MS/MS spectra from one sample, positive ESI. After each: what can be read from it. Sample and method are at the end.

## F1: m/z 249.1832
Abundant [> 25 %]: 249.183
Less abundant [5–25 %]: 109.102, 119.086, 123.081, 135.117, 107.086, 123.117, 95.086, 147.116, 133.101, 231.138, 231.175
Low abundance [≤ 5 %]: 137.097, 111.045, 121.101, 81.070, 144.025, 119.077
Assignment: Likely formula C14H26O2 ([M+Na]+, ion C14H26NaO2+). This ion alone may not settle the call. (p = 0.74). Retention 330 s.
Peak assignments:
81.070 C6H9+
95.086 C7H11+
107.086 C8H11+
109.102 C8H13+
119.086 C9H11+
121.101 C9H13+
123.117 C9H15+
133.101 C10H13+
135.117 C10H15+
137.097 C9H13O+
147.116 C11H15+
249.183 C14H26NaO2+ (precursor)

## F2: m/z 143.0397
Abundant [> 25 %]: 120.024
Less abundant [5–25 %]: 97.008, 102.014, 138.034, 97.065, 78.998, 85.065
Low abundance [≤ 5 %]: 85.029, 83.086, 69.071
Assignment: Low-mass fragments fit 97.065 C6H9O+. No confident formula. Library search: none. Retention 216 s.

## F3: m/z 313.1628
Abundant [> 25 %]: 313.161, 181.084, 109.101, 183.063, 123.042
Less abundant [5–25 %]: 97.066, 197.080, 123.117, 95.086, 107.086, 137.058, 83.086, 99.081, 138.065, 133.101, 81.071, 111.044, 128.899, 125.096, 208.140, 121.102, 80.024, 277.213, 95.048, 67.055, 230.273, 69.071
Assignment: Likely formula C14H26O6 ([M+Na]+, ion C14H26NaO6+). (p = 0.76). Retention 336 s.
Peak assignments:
67.055 C5H7+
69.071 C5H9+
81.071 C6H9+
83.086 C6H11+
95.086 C7H11+
97.066 C6H9O+
99.081 C6H11O+
107.086 C8H11+
109.101 C8H13+
111.044 C6H7O2+
121.102 C9H13+
123.042 C5H8NaO2+
123.117 C9H15+
125.096 C8H13O+
133.101 C10H13+
137.058 C6H10NaO2+
181.084 C8H14NaO3+
183.063 C7H12NaO4+
197.080 C8H14NaO4+
313.161 C14H26NaO6+ (precursor)

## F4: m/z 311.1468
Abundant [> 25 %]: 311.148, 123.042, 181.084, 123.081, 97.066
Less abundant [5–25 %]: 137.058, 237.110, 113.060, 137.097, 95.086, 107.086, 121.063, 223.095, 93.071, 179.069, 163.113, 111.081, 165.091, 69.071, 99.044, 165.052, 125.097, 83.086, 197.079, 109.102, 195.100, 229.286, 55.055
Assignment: Ion formula probably C14H24NaO6+. (p = 0.62). Retention 359 s.
Peak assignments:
55.055 C4H7+
69.071 C5H9+
83.086 C6H11+
93.071 C7H9+
95.086 C7H11+
97.066 C6H9O+
99.044 C5H7O2+
107.086 C8H11+
109.102 C8H13+
111.081 C7H11O+
113.060 C6H9O2+
121.063 C6H10NaO+
123.042 C5H8NaO2+
125.097 C8H13O+
137.058 C6H10NaO2+
137.097 C9H13O+
165.052 C7H10NaO3+
165.091 C10H13O2+
179.069 C8H12NaO3+
181.084 C8H14NaO3+
195.100 C9H16NaO3+
197.079 C8H14NaO4+
223.095 C10H16NaO4+ loss of C4H8O2
237.110 C11H18NaO4+ loss of C3H6O2
311.148 C14H24NaO6+ (precursor)

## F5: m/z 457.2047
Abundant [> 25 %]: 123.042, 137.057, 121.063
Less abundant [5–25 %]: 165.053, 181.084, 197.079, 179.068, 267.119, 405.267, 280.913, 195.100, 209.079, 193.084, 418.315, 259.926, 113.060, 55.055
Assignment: Candidate ion formulas, none certain: C20H34NaO10+ (70% of fragment height). If right, neutral C20H34O10, [M+Na]+. Under C20H34NaO10+: fragment formulas: 209.079 C9H14NaO4+, 197.079 C8H14NaO4+, 195.100 C9H16NaO3+, 193.084 C9H14NaO3+, 181.084 C8H14NaO3+, 179.068 C8H12NaO3+, 165.053 C7H10NaO3+, 137.057 C6H10NaO2+, 123.042 C5H8NaO2+, 121.063 C6H10NaO+, 113.060 C6H9O2+, 55.055 C4H7+. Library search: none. Retention 403 s.

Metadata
MS platform: Q Exactive
Study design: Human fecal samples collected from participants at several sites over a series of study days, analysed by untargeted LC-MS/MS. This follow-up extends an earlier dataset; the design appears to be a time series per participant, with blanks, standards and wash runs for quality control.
Run type: blank
Method: C18 RP-UHPLC, positive LC-MS/MS, Q Exactive
Data set: SEED - Hyperbaric Follow-Up Nov 2020
